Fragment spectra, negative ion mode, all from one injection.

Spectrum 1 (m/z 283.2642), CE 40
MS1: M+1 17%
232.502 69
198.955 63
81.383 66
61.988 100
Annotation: Best ion formula, uncertain: C18H35O2-. This scan alone may not settle the call. Some main peaks are unassigned, so the spectrum may be mixed. Retention time: 1533 s.

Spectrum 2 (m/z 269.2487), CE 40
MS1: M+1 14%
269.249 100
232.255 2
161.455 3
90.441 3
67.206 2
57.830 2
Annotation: Best ion formula, uncertain: C17H33O2-. This scan alone may not settle the call. Retention time: 1534 s.

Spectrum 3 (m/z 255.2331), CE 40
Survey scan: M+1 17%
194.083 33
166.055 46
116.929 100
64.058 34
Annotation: Best ion formula, uncertain: C16H31O2-. Some main peaks are unassigned, so the spectrum may be mixed. Retention time: 1538 s.

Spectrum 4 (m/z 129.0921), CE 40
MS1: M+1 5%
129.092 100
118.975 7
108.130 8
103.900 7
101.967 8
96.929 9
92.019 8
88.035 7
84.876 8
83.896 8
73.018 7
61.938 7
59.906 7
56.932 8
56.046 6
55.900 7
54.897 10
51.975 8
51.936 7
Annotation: Best ion formula, uncertain: C7H13O2-. Retention time: 1536 s.

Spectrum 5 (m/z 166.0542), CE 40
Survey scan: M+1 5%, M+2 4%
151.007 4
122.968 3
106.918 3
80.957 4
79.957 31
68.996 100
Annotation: Best ion formula, uncertain: C5H12NO3S-. This scan alone may not settle the call. Some main peaks are unassigned, so the spectrum may be mixed. Retention time: 1532 s.

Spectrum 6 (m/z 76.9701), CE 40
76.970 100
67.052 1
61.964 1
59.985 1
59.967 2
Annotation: Reads as inorganic or metal-containing ion. This scan alone may not settle the call. Retention time: 1538 s.

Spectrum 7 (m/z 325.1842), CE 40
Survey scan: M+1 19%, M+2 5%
325.185 100 C18H29O3S- (precursor)
233.869 2
232.958 2
197.029 5 C9H9O3S-
184.020 4
183.012 38 C8H7O3S-
171.817 2
125.977 2
Annotation: [M-H]- of C18H30O3S; a weak lead is 4-dodecan-6-ylbenzenesulfonic acid, CCCCCCC(CCCCC)c1ccc(S(=O)(=O)O)cc1 or something close to it. Likely class: Benzene and substituted derivatives. Retention time: 1534 s.
Chance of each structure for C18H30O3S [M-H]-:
4-dodecan-3-ylbenzenesulfonic acid, CCCCCCCCCC(CC)c1ccc(S(=O)(=O)O)cc1, p=30%
4-dodecan-2-ylbenzenesulfonic acid, CCCCCCCCCCC(C)c1ccc(S(=O)(=O)O)cc1, p=9%
4-dodecan-6-ylbenzenesulfonic acid, CCCCCCC(CCCCC)c1ccc(S(=O)(=O)O)cc1, p=3%
4-(4,6,8-trimethylnonan-3-yl)benzenesulfonic acid, CCC(c1ccc(S(=O)(=O)O)cc1)C(C)CC(C)CC(C)C, p=3%
something else, p=55%

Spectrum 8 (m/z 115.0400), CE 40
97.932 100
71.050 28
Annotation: Likely formula C5H8O3 ([M-H]-, ion C5H7O3-). The spectrum may be mixed. Retention time: 1532 s.

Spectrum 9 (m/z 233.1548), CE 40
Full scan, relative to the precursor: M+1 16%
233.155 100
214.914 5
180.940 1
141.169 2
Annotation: Ion formula C15H21O2-; adduct and structure open. Retention time: 1538 s.

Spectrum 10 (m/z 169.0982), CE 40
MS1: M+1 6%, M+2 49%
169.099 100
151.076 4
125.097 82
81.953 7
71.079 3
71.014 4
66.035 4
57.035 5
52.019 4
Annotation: Ion formula C8H13N2O2-; adduct and structure open. Retention time: 1532 s.

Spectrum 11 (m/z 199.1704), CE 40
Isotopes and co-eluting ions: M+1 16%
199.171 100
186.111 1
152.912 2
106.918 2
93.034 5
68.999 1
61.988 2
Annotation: Ion formula C12H23O2-; adduct and structure open. Retention time: 1536 s.

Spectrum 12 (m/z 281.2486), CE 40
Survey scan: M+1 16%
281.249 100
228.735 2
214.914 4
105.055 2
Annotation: Best ion formula, uncertain: C18H33O2-. Retention time: 1535 s.

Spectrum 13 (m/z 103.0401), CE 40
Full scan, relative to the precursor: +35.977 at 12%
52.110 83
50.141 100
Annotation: Best ion formula, uncertain: C4H7O3-. Another ion of the same compound would help confirm this. Some main peaks are unassigned, so the spectrum may be mixed. Retention time: 1536 s.

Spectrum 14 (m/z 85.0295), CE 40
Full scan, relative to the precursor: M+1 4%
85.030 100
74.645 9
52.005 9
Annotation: Ion formula C4H5O2-; adduct and structure open. This scan alone may not settle the call. Retention time: 1531 s.

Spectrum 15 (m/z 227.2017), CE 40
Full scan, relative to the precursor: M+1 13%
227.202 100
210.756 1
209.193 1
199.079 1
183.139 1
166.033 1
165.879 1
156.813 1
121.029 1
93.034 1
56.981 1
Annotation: Best ion formula, uncertain: C14H27O2-. This scan alone may not settle the call. Retention time: 1534 s.

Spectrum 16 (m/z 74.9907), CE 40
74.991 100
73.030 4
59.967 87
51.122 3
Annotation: Likely formula C2H4OS ([M-H]-, ion C2H3OS-). The spectrum may be mixed. Retention time: 1533 s.
Chance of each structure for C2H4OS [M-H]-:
Thioacetic acid, CC(=O)S, p=49%
something else, p=51%

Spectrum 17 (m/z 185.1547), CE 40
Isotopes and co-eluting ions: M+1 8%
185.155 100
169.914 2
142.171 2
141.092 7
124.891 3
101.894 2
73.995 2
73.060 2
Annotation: Ion formula C11H21O2-; adduct and structure open. Retention time: 1539 s.

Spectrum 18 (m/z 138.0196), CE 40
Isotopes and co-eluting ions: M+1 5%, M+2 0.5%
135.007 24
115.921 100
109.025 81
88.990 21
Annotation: Best ion formula, uncertain: C6H4NO3-. Some main peaks are unassigned, so the spectrum may be mixed. Retention time: 1534 s.

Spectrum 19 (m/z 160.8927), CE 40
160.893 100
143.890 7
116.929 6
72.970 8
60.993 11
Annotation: Reads as inorganic or metal-containing ion. The spectrum may be mixed. Retention time: 1537 s.

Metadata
Acquired on: Thermo Q Exactive HF-X Orbitrap
Run type: pooled QC
Method: negative ion data-dependent MS/MS
Sample: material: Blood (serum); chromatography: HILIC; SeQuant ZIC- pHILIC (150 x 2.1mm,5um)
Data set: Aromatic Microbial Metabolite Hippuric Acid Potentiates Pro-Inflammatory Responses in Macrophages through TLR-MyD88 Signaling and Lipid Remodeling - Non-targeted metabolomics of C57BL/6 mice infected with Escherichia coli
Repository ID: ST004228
